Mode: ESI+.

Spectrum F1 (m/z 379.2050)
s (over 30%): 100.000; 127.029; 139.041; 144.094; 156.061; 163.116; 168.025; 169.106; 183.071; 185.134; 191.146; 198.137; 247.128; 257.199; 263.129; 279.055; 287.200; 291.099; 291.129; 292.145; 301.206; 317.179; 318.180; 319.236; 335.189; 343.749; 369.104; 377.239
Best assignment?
Ion formula probably C23H32NaOS+. This ion alone may not settle the call. RT 5.3 min.

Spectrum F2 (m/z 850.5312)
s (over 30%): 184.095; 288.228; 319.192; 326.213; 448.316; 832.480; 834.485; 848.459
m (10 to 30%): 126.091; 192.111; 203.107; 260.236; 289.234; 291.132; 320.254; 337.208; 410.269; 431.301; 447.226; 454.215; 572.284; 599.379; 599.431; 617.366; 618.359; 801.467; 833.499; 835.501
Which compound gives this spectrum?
Ion formula probably C48H78NNaO8P+. This ion alone may not settle the call. RT 8.2 min.
Peaks: m/z 126.091 C7H12NO+ | m/z 203.107 C13H15O2+ | m/z 288.228 C17H31NNaO+ | m/z 319.192 C19H27O4+ | m/z 326.213 C21H28NO2+ | m/z 572.284 C31H43NO7P+

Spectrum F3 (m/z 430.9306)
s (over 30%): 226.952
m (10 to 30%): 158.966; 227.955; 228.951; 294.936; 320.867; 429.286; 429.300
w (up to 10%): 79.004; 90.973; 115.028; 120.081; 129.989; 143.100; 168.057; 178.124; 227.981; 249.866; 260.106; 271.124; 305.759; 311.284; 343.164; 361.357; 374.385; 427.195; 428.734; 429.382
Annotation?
Likely inorganic or metal-containing ion. A better scan would help confirm this. RT 11.8 min.

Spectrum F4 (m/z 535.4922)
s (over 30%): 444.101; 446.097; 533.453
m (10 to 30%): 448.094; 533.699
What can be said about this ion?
Ion formula probably C34H64NO3+. The selected precursor is its M+1 isotope peak. RT 12.2 min.

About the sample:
Organism: Cyanobacteria
MS platform: maXis
Preparation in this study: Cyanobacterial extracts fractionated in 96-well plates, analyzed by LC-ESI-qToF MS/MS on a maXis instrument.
This injection: method: LC-ESI-qToF MS/MS, maXis
Project: Cyanobacteria
MassIVE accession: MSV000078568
